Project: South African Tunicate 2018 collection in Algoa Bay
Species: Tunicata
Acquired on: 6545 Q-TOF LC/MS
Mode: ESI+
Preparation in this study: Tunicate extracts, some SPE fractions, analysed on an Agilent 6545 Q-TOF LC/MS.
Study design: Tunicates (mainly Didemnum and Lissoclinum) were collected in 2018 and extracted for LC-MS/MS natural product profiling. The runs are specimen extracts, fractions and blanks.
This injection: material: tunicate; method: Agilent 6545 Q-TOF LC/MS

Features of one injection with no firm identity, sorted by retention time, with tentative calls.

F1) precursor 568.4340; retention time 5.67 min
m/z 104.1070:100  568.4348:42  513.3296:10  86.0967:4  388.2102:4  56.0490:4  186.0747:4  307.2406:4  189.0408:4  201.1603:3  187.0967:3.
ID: Tentative composition C29H63NO7P+.
Ranked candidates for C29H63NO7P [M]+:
  0.38 CCCCCCCCCCCCCCCCCCOCC(OC)C(COP(=O)(O)OCC[N+](C)(C)C)OC
  0.62 something else
Peaks:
  568.4348 = C29H63NO7P+ (precursor)
  104.1070 = C5H14NO+
  86.0967 = C5H12N+
  56.0490 = C3H6N+

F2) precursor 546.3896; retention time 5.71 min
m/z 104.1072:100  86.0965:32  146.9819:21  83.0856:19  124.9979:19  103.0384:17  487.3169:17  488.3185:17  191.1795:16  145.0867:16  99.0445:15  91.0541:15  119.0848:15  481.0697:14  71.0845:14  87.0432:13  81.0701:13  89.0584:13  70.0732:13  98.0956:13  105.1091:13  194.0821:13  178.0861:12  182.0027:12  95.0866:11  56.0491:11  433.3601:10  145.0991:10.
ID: C27H58NNaO6P+; most likely C27H58NO6P as [M+Na]+. No structure assigned. Likely class: Glycerophospholipids.
Ranked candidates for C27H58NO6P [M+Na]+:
  0.49 Edelfosine, CCCCCCCCCCCCCCCCCCOCC(COP(=O)([O-])OCC[N+](C)(C)C)OC
  0.03 PC(O-1:0/O-18:0), CCCCCCCCCCCCCCCCCCOC(COC)COP(=O)([O-])OCC[N+](C)(C)C
  0.48 something else
Peaks:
  487.3169 = C24H49NaO6P+ loss of C3H9N
  191.1795 = C14H23+
  178.0861 = C10H12NO2+
  146.9819 = C2H5NaO4P+
  145.0867 = C7H13O3+
  119.0848 = C9H11+
  104.1072 = C5H14NO+
  103.0384 = C4H7O3+
  99.0445 = C5H7O2+
  98.0956 = C6H12N+
  91.0541 = C7H7+
  87.0432 = C4H7O2+
  86.0965 = C5H12N+
  83.0856 = C6H11+
  81.0701 = C6H9+
  71.0845 = C5H11+
  56.0491 = C3H6N+

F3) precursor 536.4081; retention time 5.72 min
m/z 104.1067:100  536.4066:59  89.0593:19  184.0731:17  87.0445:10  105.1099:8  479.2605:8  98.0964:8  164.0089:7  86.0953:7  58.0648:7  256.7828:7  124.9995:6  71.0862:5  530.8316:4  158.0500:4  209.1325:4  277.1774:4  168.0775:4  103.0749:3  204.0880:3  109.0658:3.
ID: C28H59NO6P+; most likely C28H58NO6P as [M+H]+. No structure assigned. Likely class: Glycerophospholipids.
Peaks:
  536.4066 = C28H59NO6P+ (precursor)
  209.1325 = C16H17+
  124.9995 = C2H6O4P+
  104.1067 = C5H14NO+
  98.0964 = C6H12N+
  87.0445 = C4H7O2+
  71.0862 = C5H11+
  58.0648 = C3H8N+

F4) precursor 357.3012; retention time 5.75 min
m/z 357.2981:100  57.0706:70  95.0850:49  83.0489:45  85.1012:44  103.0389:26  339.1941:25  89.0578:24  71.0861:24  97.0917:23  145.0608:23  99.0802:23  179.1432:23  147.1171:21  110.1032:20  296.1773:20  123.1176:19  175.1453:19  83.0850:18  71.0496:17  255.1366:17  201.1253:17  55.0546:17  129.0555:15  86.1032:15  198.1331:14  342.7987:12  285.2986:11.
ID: Tentative composition C21H41O4+.
Ranked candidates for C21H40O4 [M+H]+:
  0.10 FAHFA 18:0/3:0, CCCCCCCCCCCCCCCCCC(=O)OC(C)C(=O)O
  0.90 something else
Peaks:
  357.2981 = C21H41O4+ (precursor)
  179.1432 = C12H19O+
  147.1171 = C11H15+
  129.0555 = C6H9O3+
  123.1176 = C9H15+
  103.0389 = C4H7O3+
  99.0802 = C6H11O+
  95.0850 = C7H11+
  85.1012 = C6H13+
  83.0850 = C6H11+
  83.0489 = C5H7O+
  71.0861 = C5H11+
  71.0496 = C4H7O+
  57.0706 = C4H9+
  55.0546 = C4H7+

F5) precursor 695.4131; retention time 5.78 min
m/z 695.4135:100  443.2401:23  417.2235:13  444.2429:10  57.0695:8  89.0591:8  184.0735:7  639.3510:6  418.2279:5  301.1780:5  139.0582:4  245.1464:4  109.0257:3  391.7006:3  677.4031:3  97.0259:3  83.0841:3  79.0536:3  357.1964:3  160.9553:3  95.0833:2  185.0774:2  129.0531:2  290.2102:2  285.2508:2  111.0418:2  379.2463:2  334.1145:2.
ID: Precursor loses H2O to 677.4031, C4H8 to 639.3510. Small ions: 89.0591 C4H9O2+, 79.0536 C6H7+, 57.0695 C4H9+. Possible markers: 89.0591 (polyethylene glycol unit).

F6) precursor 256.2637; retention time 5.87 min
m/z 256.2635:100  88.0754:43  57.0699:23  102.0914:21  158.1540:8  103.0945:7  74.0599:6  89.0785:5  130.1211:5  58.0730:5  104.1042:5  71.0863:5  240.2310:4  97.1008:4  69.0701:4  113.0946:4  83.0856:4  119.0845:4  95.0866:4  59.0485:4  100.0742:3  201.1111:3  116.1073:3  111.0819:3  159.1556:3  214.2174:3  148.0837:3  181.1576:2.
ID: [M+H]+ of C16H33NO; probably Palmitamide, CCCCCCCCCCCCCCCC(N)=O or a near isomer.
Ranked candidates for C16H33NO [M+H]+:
  0.83 Palmitamide, CCCCCCCCCCCCCCCC(N)=O
  0.17 something else
Peaks:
  256.2635 = C16H34NO+ (precursor)
  240.2310 = C15H30NO+ loss of CH4
  214.2174 = C13H28NO+ loss of C3H6
  158.1540 = C9H20NO+ loss of C7H14
  116.1073 = C6H14NO+
  102.0914 = C5H12NO+
  97.1008 = C7H13+
  88.0754 = C4H10NO+
  83.0856 = C6H11+
  74.0599 = C3H8NO+
  71.0863 = C5H11+
  69.0701 = C5H9+
  59.0485 = C3H7O+
  57.0699 = C4H9+

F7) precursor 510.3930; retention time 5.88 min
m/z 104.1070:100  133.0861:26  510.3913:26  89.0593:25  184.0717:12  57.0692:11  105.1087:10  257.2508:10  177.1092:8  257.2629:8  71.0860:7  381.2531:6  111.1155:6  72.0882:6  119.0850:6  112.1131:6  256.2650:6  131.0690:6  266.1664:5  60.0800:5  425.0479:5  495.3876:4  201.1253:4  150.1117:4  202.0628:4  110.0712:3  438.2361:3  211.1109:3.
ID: C26H57NO6P+; most likely C26H56NO6P as [M+H]+. No structure assigned. Likely class: Glycerophospholipids.
Peaks:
  510.3913 = C26H57NO6P+ (precursor)
  119.0850 = C9H11+
  104.1070 = C5H14NO+
  71.0860 = C5H11+
  60.0800 = C3H10N+
  57.0692 = C4H9+

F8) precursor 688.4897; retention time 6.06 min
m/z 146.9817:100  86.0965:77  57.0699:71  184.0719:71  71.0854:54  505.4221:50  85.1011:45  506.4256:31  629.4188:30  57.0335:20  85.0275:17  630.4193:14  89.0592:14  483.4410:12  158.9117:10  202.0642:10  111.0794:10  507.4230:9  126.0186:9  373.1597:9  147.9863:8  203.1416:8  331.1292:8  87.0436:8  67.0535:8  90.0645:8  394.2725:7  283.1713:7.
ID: Tentative composition C37H71NO8P+. A better scan would help confirm this.
Peaks:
  629.4188 = C34H62O8P+ loss of C3H9N
  505.4221 = C32H57O4+
  483.4410 = C30H59O4+
  394.2725 = C19H41NO5P+
  331.1292 = C15H24O6P+
  202.0642 = C15H8N+
  126.0186 = C5H4NO3+
  111.0794 = C7H11O+
  87.0436 = C4H7O2+
  86.0965 = C5H12N+
  85.1011 = C6H13+
  85.0275 = C4H5O2+
  71.0854 = C5H11+
  67.0535 = C5H7+
  57.0699 = C4H9+
  57.0335 = C3H5O+
